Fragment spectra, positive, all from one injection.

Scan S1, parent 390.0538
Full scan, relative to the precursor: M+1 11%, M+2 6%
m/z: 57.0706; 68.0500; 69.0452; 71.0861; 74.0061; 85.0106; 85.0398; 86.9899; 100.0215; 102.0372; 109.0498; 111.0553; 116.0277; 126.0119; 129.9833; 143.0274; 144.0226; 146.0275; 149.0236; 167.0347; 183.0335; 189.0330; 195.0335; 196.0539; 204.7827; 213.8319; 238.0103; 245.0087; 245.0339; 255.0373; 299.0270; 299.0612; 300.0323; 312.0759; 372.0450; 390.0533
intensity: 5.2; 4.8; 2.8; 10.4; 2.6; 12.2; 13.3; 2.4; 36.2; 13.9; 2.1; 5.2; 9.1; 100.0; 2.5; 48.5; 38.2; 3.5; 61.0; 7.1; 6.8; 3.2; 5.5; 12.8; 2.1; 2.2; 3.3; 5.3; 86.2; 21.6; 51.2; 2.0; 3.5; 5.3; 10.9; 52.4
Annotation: Formula candidates: C12H16N5O6S2+, score 0.73. The first would be C12H15N5O6S2 as [M+H]+. If C12H16N5O6S2+: fragments: 312.0759 C11H14N5O4S+, 299.0270 C10H11N4O3S2+, 255.0373 C9H11N4OS2+, 245.0339 C7H9N4O4S+, 196.0539 C8H10N3OS+, 195.0335 C7H7N4OS+, 183.0335 C6H7N4OS+, 149.0236 C8H5O3+, 144.0226 C4H6N3OS+, 143.0274 C5H7N2OS+, 126.0119 C4H4N3S+, 116.0277 C3H6N3S+, 111.0553 C5H7N2O+, 102.0372 C4H8NS+, 100.0215 C4H6NS+, 85.0398 C3H5N2O+, 85.0106 C4H5S+, 71.0861 C5H11+, 68.0500 C4H6N+, 57.0706 C4H9+. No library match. It comes off at 2.2 min. CE 30.

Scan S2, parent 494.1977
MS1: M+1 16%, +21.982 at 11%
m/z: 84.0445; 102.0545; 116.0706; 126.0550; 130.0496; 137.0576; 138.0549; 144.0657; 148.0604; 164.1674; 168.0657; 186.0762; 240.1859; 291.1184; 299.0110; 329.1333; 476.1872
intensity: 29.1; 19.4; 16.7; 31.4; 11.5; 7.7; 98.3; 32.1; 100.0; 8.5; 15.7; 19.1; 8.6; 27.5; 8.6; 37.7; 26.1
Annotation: [M+H]+ of C19H31N3O12; a weak lead is CC(=O)NC1C(O)OC(CO)C(O)C1OC(C)C(=O)NC(C)C(=O)NC(CCC(=O)O)C(=O)O or something close to it. It comes off at 2.4 min. CE 30.
Annotated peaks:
- 476.1872: C19H30N3O11+ (H2O lost)
- 329.1333: C14H21N2O7+
- 291.1184: C11H19N2O7+
- 186.0762: C8H12NO4+
- 168.0657: C8H10NO3+
- 148.0604: C5H10NO4+
- 144.0657: C6H10NO3+
- 138.0549: C7H8NO2+
- 130.0496: C5H8NO3+
- 126.0550: C6H8NO2+
- 116.0706: C5H10NO2+
- 102.0545: C4H8NO2+
- 84.0445: C4H6NO+
Chance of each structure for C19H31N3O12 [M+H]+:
- 58% CC(=O)NC1C(O)OC(CO)C(O)C1OC(C)C(=O)NC(C)C(=O)NC(CCC(=O)O)C(=O)O
- 42% not listed

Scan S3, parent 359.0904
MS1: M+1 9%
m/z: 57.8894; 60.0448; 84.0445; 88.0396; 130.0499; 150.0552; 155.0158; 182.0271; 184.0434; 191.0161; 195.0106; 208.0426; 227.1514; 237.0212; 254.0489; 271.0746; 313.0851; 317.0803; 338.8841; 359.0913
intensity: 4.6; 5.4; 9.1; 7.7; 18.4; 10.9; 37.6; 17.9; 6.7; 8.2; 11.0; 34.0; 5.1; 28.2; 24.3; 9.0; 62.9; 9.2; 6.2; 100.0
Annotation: Tentative composition C14H19N2O7S+. It comes off at 2.5 min. CE 30.
Annotated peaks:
- 359.0913: precursor
- 317.0803: C12H17N2O6S+ (C2H2O lost)
- 313.0851: C13H17N2O5S+ (CH2O2 lost)
- 271.0746: C11H15N2O4S+ (C3H4O3 lost)
- 254.0489: C11H12NO4S+
- 237.0212: C11H9O4S+
- 208.0426: C10H10NO2S+
- 195.0106: C9H7O3S+
- 191.0161: C10H7O2S+
- 184.0434: C8H10NO2S+
- 182.0271: C8H8NO2S+
- 155.0158: C7H7O2S+
- 150.0552: C8H8NO2+
- 130.0499: C5H8NO3+
- 88.0396: C3H6NO2+
- 84.0445: C4H6NO+
- 60.0448: C2H6NO+

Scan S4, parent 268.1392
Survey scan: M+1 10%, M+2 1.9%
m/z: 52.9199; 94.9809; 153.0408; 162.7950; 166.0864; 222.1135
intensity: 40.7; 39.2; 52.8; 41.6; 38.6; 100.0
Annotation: Tentative composition C10H22NO7+. Much of the strong signal is not assigned to this ion. It comes off at 2.9 min. CE 30.

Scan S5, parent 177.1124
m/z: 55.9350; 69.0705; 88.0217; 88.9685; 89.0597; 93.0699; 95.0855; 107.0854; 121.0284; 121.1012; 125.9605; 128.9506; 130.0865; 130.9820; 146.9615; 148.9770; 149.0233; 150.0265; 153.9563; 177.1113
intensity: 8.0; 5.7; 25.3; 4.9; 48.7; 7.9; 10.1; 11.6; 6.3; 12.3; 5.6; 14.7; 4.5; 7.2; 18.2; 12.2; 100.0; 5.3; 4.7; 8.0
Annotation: Tentative composition C8H17O4+. Much of the strong signal is not assigned to this ion. The spectrum may be mixed. It comes off at 3.4 min. CE 30.

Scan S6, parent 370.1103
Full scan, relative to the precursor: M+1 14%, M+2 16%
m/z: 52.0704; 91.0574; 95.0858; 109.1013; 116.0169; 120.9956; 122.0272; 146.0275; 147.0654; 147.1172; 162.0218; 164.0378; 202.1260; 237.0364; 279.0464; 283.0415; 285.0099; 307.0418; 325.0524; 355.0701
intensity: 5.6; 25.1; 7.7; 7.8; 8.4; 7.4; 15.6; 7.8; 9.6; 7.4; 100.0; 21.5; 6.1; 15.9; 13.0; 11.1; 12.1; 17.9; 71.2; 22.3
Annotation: Neutral losses: C2H7N to 325.0524, C3H9NO2 to 279.0464. Small ions: 147.1172 C11H15+, 147.0654 C6H11O4+, 109.1013 C8H13+, 95.0858 C7H11+. No confident formula. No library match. It comes off at 3.7 min. CE 30.

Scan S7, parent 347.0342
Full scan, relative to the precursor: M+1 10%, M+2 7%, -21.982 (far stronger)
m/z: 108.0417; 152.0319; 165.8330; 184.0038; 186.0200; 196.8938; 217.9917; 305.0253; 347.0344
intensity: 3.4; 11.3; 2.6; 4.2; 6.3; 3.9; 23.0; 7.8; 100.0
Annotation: [M+Na]+ of C10H16N2O6S2; best candidate, uncertain: N,N'-Diacetyl-L-cystine, CC(=O)NC(CSSCC(NC(C)=O)C(=O)O)C(=O)O. Likely class: Carboxylic acids and derivatives. It comes off at 3.8 min. CE 30.
Annotated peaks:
- 347.0344: precursor
- 305.0253: C10H13N2O5S2+ (H3NaO lost)
- 217.9917: C5H9NNaO3S2+
- 186.0200: C5H9NNaO3S+
- 152.0319: C5H7NNaO3+
- 108.0417: C4H7NNaO+
Chance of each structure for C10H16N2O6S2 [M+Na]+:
- 69% N,N'-Diacetyl-L-cystine, CC(=O)NC(CSSCC(NC(C)=O)C(=O)O)C(=O)O
- 31% not listed

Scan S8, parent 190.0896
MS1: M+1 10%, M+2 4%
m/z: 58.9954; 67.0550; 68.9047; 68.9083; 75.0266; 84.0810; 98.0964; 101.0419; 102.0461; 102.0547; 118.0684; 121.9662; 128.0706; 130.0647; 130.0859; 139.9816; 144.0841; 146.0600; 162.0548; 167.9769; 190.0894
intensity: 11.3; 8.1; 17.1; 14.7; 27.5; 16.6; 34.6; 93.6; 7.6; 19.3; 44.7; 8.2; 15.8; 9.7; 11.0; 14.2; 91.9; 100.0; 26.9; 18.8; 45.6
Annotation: Tentative composition C8H16NO2S+. It comes off at 3.8 min. CE 30.
Annotated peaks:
- 190.0894: precursor
- 144.0841: C7H14NS+ (CH2O2 lost)
- 130.0859: C6H12NO2+ (C2H4S lost)
- 128.0706: C6H10NO2+ (C2H6S lost)
- 118.0684: C5H12NS+ (C3H4O2 lost)
- 102.0547: C4H8NO2+ (C4H8S lost)
- 101.0419: C5H9S+ (C3H7NO2 lost)
- 98.0964: C6H12N+ (C2H4O2S lost)
- 84.0810: C5H10N+
- 75.0266: C3H7S+
- 67.0550: C5H7+
- 58.9954: C2H3S+

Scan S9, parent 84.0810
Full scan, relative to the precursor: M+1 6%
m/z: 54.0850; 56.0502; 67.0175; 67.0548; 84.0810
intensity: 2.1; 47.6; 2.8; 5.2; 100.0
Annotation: Ion C5H10N+, likely [M+H]+ of C5H9N; structure open. It comes off at 3.8 min. CE 30.
Annotated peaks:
- 84.0810: precursor
- 67.0548: C5H7+ (NH3 lost)
- 56.0502: C3H6N+ (C2H4 lost)
Chance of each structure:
- 8% Pentanenitrile, CCCCC#N as [M+H]+
- 3% Prolinol, OCC1CCCN1 as [M+H-H2O]+
- 89% not listed

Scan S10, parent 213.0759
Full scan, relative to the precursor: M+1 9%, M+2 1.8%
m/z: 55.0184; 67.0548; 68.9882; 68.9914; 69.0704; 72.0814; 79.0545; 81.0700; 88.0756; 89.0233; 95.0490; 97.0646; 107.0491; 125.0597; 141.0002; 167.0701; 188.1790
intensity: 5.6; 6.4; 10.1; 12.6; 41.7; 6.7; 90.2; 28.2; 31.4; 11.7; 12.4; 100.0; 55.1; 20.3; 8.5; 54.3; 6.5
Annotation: Ion C10H13O5+, likely [M+H]+ of C10H12O5; structure open. It comes off at 4.1 min. CE 30.
Annotated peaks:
- 167.0701: C9H11O3+ (CH2O2 lost)
- 125.0597: C7H9O2+ (C3H4O3 lost)
- 107.0491: C7H7O+
- 97.0646: C6H9O+
- 95.0490: C6H7O+
- 89.0233: C3H5O3+
- 81.0700: C6H9+
- 79.0545: C6H7+
- 69.0704: C5H9+
- 67.0548: C5H7+
- 55.0184: C3H3O+

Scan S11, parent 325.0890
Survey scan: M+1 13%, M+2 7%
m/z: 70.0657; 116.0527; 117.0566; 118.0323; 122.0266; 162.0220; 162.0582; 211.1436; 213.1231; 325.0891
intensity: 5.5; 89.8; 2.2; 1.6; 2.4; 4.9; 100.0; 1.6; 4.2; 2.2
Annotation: Formula candidates: C11H21N2O5S2+, score 0.80. The first would be C11H20N2O5S2 as [M+H]+. If C11H21N2O5S2+: fragment formulas: 213.1231 C10H17N2O3+, 162.0582 C6H12NO2S+, 162.0220 C5H8NO3S+, 116.0527 C5H10NS+, 70.0657 C4H8N+. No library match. It comes off at 4.2 min. CE 30.

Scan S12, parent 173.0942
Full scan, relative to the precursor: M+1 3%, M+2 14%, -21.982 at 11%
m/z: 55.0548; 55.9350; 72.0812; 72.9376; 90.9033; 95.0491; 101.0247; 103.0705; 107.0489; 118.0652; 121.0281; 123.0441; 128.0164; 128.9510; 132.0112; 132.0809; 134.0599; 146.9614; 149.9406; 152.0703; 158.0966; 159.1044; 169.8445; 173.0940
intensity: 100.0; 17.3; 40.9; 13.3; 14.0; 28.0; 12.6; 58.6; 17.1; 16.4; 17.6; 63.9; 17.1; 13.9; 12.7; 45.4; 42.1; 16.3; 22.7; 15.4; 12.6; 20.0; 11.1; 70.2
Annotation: Small ions: 132.0809 C9H10N+, 118.0652 C8H8N+, 107.0489 C7H7O+, 95.0491 C6H7O+, 72.0812 C4H10N+, 55.0548 C4H7+. No confident formula. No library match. It comes off at 4.3 min. CE 30.

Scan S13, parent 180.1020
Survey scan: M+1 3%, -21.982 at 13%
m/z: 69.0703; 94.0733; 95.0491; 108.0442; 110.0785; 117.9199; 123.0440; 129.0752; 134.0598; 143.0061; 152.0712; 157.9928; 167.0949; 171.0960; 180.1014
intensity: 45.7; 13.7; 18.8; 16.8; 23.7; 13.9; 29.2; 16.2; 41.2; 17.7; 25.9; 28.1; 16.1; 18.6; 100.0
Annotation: Ion C10H14NO2+, likely [M+H]+ of C10H13NO2; structure open. It comes off at 4.3 min. CE 30.
Annotated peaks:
- 180.1014: precursor
- 167.0949: C9H13NO2+•
- 152.0712: C8H10NO2+ (C2H4 lost)
- 134.0598: C8H8NO+ (C2H6O lost)
- 123.0440: C7H7O2+ (C3H7N lost)
- 108.0442: C6H6NO+ (C4H8O lost)
- 95.0491: C6H7O+ (C4H7NO lost)
- 69.0703: C5H9+

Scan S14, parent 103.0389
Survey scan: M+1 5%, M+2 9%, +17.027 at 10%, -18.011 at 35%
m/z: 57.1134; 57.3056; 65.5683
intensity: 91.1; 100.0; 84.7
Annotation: The ion is C4H7O3+. Possibly formed in the source. Much of the strong signal is not assigned to this ion. It comes off at 4.4 min. CE 30.

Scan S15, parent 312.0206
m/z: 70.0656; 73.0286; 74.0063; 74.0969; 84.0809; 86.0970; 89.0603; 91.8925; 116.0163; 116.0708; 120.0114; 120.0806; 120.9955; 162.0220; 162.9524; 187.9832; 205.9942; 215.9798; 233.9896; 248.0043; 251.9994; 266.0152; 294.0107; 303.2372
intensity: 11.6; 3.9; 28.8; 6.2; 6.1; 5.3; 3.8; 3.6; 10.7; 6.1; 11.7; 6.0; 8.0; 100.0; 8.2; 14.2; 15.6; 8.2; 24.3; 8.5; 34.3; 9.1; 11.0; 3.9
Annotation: Neutral losses: C2H4O2 to 251.9994. Formula candidates: C9H14NO7S2+, score 0.87; C12H11ClN3O3S+, score 0.12. The first would be C9H13NO7S2 as [M+H]+. If C9H14NO7S2+: fragments: 294.0107 C9H12NO6S2+, 266.0152 C8H12NO5S2+, 251.9994 C7H10NO5S2+, 248.0043 C8H10NO4S2+, 233.9896 C7H8NO4S2+, 205.9942 C6H8NO3S2+, 162.9524 C4H3O3S2+, 162.0220 C5H8NO3S+, 120.9955 C3H5O3S+, 120.0806 C8H10N+, 120.0114 C3H6NO2S+, 116.0708 C5H10NO2+, 116.0163 C4H6NOS+, 86.0970 C5H12N+, 84.0809 C5H10N+, 74.0063 C2H4NS+, 70.0656 C4H8N+. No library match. The spectrum may be mixed. It comes off at 4.5 min. CE 30.

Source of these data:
Acquired on: Thermo Scientific Q Exactive Plus
MassIVE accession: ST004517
